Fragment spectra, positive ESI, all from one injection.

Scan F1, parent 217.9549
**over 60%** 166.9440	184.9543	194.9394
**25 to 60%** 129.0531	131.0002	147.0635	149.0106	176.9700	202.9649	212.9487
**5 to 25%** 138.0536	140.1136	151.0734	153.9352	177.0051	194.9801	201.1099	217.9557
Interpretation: Reads as inorganic or metal-containing ion. RT = 17.0 min

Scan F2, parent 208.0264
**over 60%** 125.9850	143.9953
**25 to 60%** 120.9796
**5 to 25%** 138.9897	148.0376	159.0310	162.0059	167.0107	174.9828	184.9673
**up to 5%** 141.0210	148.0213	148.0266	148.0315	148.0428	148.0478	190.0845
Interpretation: Reads as calcium adduct ion (CaC8H10NO3+). RT = 17.0 min

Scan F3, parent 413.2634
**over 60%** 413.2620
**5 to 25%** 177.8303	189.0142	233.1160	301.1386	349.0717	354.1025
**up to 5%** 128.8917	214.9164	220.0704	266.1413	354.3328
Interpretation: Tentatively Dioctyl Phthalate, CCCCCCCCOC(=O)c1ccccc1C(=O)OCCCCCCCC or a related isomer (C24H38O4, [M+Na]+). RT = 17.0 min

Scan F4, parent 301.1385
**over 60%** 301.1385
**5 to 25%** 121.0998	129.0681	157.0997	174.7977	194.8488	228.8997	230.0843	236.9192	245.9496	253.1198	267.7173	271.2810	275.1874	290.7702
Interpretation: Tentative composition C16H22NaO4+. This scan alone may not settle the call. RT = 17.0 min

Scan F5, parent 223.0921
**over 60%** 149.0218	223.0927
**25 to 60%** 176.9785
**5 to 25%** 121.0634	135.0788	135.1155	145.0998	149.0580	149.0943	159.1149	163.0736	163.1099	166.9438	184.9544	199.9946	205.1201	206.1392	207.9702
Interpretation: Composition C10H16NaO4+; not identified further. Another ion of the same compound would help confirm this. RT = 17.0 min

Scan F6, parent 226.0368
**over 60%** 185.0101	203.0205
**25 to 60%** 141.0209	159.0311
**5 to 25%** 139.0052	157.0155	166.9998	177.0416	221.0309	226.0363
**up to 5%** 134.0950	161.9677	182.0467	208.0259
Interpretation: Reads as calcium adduct ion (CaC8H12NO4+). RT = 17.0 min

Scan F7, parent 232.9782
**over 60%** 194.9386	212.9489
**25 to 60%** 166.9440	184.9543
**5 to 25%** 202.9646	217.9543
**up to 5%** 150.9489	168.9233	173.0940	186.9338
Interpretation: Reads as inorganic or metal-containing ion. RT = 17.0 min

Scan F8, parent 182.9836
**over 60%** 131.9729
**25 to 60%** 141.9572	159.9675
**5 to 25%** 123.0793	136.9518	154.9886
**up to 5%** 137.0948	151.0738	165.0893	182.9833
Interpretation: Reads as inorganic or metal-containing ion. RT = 17.0 min

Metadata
Listed for the study as a whole: Synechococcus, environmental samples
Acquired on: Orbitrap Fusion
Preparation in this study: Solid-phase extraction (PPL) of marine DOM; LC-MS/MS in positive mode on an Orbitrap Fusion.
Material: algal extract diluted in marine DOM
Method: positive mode MS2, Orbitrap Fusion
Title: DOM Interlab-LCMS 2021 - lab20
Tags: DOM, Inter-Lab study
